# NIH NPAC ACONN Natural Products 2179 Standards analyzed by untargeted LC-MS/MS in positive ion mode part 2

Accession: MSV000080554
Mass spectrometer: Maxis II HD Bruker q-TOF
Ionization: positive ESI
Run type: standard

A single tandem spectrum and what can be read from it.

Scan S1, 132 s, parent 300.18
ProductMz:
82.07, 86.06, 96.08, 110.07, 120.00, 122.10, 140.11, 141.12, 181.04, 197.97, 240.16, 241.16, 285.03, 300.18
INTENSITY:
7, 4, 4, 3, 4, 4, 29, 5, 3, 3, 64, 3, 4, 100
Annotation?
Best ion formula, uncertain: C15H26NO5+.
